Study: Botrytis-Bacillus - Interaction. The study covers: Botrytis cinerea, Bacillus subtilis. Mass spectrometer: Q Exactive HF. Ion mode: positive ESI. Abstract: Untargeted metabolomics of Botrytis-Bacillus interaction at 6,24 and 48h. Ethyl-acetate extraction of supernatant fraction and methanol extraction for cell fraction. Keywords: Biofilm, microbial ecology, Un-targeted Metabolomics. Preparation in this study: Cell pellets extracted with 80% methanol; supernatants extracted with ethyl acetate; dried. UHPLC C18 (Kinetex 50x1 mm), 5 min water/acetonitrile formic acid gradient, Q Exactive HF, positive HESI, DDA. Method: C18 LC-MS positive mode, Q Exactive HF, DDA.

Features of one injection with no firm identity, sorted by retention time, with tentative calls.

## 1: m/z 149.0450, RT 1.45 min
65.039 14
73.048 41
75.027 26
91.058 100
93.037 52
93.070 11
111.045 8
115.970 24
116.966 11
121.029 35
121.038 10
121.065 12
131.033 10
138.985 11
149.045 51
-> Low-mass fragments fit 111.045 C6H7O2+.

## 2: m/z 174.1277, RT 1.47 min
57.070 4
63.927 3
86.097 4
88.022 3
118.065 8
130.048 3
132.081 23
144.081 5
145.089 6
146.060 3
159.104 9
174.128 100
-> Likely 2,2,4-Trimethyl-1,2-dihydroquinoline, CC1=CC(C)(C)Nc2ccccc21 or a close isomer (C12H15N, [M+H]+). Confidence 0.74.
Assigned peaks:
- 57.070: C4H9+
- 86.097: C5H12N+ loss of C7H4
- 118.065: C8H8N+ loss of C4H8
- 132.081: C9H10N+ loss of C3H6
- 144.081: C10H10N+ loss of C2H6
- 145.089: C10H11N+•
- 159.104: C11H13N+•
- 174.128: C12H16N+ (precursor)
Chance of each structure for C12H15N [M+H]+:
- 0.48 2,2,4-Trimethyl-1,2-dihydroquinoline, CC1=CC(C)(C)Nc2ccccc21
- 0.52 not listed

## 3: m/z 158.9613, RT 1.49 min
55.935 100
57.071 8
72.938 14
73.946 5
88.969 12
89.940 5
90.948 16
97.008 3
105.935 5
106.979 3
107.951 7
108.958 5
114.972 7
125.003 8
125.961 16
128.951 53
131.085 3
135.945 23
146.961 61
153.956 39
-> Likely inorganic or metal-containing ion. Confidence 0.80.

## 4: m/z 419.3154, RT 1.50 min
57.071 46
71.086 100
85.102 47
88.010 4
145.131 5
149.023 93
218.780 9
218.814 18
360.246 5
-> Ion C26H43O4+, likely [M+H]+ of C26H42O4; structure open. Confidence 0.97.
Assigned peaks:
- 57.071: C4H9+
- 71.086: C5H11+
- 85.102: C6H13+
- 149.023: C8H5O3+
Chance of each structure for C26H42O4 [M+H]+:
- 0.30 Diisononyl phthalate, CC(C)CCCCCCOC(=O)c1ccccc1C(=O)OCCCCCCC(C)C
- 0.05 Bis(3,5,5-trimethylhexyl) phthalate, CC(CCOC(=O)c1ccccc1C(=O)OCCC(C)CC(C)(C)C)CC(C)(C)C
- 0.03 bis(2,4-dimethylheptyl) benzene-1,2-dicarboxylate, CCCC(C)CC(C)COC(=O)c1ccccc1C(=O)OCC(C)CC(C)CCC
- 0.62 not listed

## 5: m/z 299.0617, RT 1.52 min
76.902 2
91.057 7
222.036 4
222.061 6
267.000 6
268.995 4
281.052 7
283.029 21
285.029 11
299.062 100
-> Likely metal adduct ion. Confidence 0.52.

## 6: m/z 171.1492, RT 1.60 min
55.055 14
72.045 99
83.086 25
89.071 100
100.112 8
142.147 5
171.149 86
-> Ion C9H19N2O+, likely [M+H]+ of C9H18N2O; structure open. Confidence 0.90.
Assigned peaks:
- 55.055: C4H7+
- 72.045: C3H6NO+ loss of C6H13N
- 83.086: C6H11+ loss of C3H8N2O
- 89.071: C3H9N2O+ loss of C6H10
- 100.112: C6H14N+ loss of C3H5NO
- 171.149: C9H19N2O+ (precursor)
Chance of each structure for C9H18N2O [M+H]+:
- 0.28 3-Cyclohexyl-1,1-dimethylurea, CN(C)C(=O)NC1CCCCC1
- 0.72 not listed

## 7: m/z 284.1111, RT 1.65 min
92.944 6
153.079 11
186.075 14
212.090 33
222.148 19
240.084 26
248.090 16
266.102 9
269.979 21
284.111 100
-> The ion is C16H15N2O3+. What was isolated is the M+1 isotope of that ion.

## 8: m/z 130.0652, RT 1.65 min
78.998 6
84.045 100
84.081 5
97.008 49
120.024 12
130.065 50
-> Tentative composition C9H8N+. Some main peaks are unassigned, so the spectrum may be mixed.

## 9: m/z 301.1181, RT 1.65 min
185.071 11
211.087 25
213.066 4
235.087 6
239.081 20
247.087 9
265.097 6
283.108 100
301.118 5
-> [M+H]+ of C16H16N2O4; best candidate, uncertain: 3,4,5-trihydroxy-1-(9H-pyrido[3,4-b]indol-1-yl)pentan-1-one, O=C(CC(O)C(O)CO)c1nccc2c1[nH]c1ccccc12. Confidence 0.64.
Assigned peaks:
- 185.071: C11H9N2O+
- 211.087: C13H11N2O+ loss of C3H6O3
- 235.087: C15H11N2O+ loss of CH6O3
- 239.081: C14H11N2O2+ loss of C2H6O2
- 247.087: C16H11N2O+ loss of 3 H2O
- 265.097: C16H13N2O2+ loss of 2 H2O
- 283.108: C16H15N2O3+ loss of H2O
- 301.118: C16H17N2O4+ (precursor)
Chance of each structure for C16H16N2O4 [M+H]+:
- 0.64 3,4,5-trihydroxy-1-(9H-pyrido[3,4-b]indol-1-yl)pentan-1-one, O=C(CC(O)C(O)CO)c1nccc2c1[nH]c1ccccc12
- 0.03 3,4,5-trihydroxy-2-(9H-pyrido[3,4-b]indol-1-yl)pentanal, O=CC(c1nccc2c1[nH]c1ccccc12)C(O)C(O)CO
- 0.33 not listed

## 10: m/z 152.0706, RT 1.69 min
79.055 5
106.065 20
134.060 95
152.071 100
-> Ion C8H10NO2+, likely [M+H]+ of C8H9NO2; structure open. Confidence 0.81.
Assigned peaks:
- 79.055: C6H7+ loss of C2H3NO2
- 106.065: C7H8N+ loss of CH2O2
- 134.060: C8H8NO+ loss of H2O
- 152.071: C8H10NO2+ (precursor)

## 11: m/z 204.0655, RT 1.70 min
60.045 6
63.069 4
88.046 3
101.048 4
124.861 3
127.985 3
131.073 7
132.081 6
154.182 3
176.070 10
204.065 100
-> Ion C11H10NO3+, likely [M+H]+ of C11H9NO3; structure open.

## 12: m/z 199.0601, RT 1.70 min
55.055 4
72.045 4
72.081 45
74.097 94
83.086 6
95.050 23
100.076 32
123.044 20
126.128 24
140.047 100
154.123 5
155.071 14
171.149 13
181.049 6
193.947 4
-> The ion is C9H11O5+. This scan alone may not settle the call. Some main peaks are unassigned, so the spectrum may be mixed.

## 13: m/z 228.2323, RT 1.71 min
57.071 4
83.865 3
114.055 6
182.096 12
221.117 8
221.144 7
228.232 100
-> The ion is C14H30NO+. This scan alone may not settle the call.

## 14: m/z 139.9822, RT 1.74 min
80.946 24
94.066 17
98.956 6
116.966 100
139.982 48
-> Likely inorganic or metal-containing ion. Confidence 0.80.

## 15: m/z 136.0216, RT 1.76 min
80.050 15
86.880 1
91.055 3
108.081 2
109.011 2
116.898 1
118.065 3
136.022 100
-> The ion is C7H6NS+.

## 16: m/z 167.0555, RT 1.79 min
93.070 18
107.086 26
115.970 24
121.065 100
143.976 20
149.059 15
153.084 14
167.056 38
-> Likely inorganic or metal-containing ion. This scan alone may not settle the call. Confidence 0.78.

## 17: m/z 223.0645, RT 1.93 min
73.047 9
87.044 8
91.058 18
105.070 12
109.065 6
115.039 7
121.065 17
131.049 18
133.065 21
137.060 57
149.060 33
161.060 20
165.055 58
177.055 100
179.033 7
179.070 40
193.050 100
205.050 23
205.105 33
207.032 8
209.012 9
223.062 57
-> Likely calcium adduct ion: CaC10H15O3+. Confidence 0.51.

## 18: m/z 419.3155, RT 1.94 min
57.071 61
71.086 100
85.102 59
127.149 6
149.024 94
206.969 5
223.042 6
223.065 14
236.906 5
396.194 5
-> Ion C26H43O4+, likely [M+H]+ of C26H42O4; structure open. Likely class: Benzene and substituted derivatives. Confidence 0.97.
Assigned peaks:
- 57.071: C4H9+
- 71.086: C5H11+
- 85.102: C6H13+
- 127.149: C9H19+
- 149.024: C8H5O3+
Chance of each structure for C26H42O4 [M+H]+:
- 0.30 Diisononyl phthalate, CC(C)CCCCCCOC(=O)c1ccccc1C(=O)OCCCCCCC(C)C
- 0.05 Bis(3,5,5-trimethylhexyl) phthalate, CC(CCOC(=O)c1ccccc1C(=O)OCCC(C)CC(C)(C)C)CC(C)(C)C
- 0.03 bis(2,4-dimethylheptyl) benzene-1,2-dicarboxylate, CCCC(C)CC(C)COC(=O)c1ccccc1C(=O)OCC(C)CC(C)CCC
- 0.62 not listed

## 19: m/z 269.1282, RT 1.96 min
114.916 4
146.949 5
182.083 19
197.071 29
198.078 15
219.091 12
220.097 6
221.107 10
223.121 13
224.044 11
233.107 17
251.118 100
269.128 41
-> [M+H]+ of C16H16N2O2; a weak lead is 5-(9H-pyrido[3,4-b]indol-1-yl)pent-2-ene-1,5-diol, OCC=CCC(O)c1nccc2c1[nH]c1ccccc12 or something close to it. Confidence 0.51.
Assigned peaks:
- 182.083: C12H10N2+•
- 197.071: C12H9N2O+ loss of C4H8O
- 198.078: C12H10N2O+•
- 219.091: C15H11N2+ loss of CH6O2
- 221.107: C15H13N2+ loss of CH4O2
- 251.118: C16H15N2O+ loss of H2O
- 269.128: C16H17N2O2+ (precursor)
Chance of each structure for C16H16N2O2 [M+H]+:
- 0.34 5-(9H-pyrido[3,4-b]indol-1-yl)pent-2-ene-1,5-diol, OCC=CCC(O)c1nccc2c1[nH]c1ccccc12
- 0.05 C=C(CO)CC(O)c1nccc2c1[nH]c1ccccc12 (in silico)
- 0.04 [(2R,5S)-5-(9H-pyrido[3,4-b]indol-1-yl)oxolan-2-yl]methanol, OCC1CCC(c2nccc3c2[nH]c2ccccc23)O1
- 0.57 not listed

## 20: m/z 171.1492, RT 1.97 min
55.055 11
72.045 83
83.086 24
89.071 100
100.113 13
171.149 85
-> Ion C9H19N2O+, likely [M+H]+ of C9H18N2O; structure open. Confidence 0.90.
Assigned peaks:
- 55.055: C4H7+
- 72.045: C3H6NO+ loss of C6H13N
- 83.086: C6H11+ loss of C3H8N2O
- 89.071: C3H9N2O+ loss of C6H10
- 100.113: C6H14N+ loss of C3H5NO
- 171.149: C9H19N2O+ (precursor)
Chance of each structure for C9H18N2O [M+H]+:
- 0.28 3-Cyclohexyl-1,1-dimethylurea, CN(C)C(=O)NC1CCCCC1
- 0.72 not listed

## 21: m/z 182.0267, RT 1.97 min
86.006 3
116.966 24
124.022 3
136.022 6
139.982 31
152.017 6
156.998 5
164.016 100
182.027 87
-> Ion C8H8NO2S+, likely [M+H]+ of C8H7NO2S; structure open. Confidence 0.89.
Assigned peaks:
- 136.022: C7H6NS+ loss of CH2O2
- 152.017: C7H6NOS+ loss of CH2O
- 164.016: C8H6NOS+ loss of H2O
- 182.027: C8H8NO2S+ (precursor)
Chance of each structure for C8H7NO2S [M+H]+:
- 0.21 OCc1ccc(-c2nccs2)o1 (in silico)
- 0.79 not listed

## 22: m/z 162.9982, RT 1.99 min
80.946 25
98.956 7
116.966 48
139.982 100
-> Likely inorganic or metal-containing ion. Confidence 0.80.
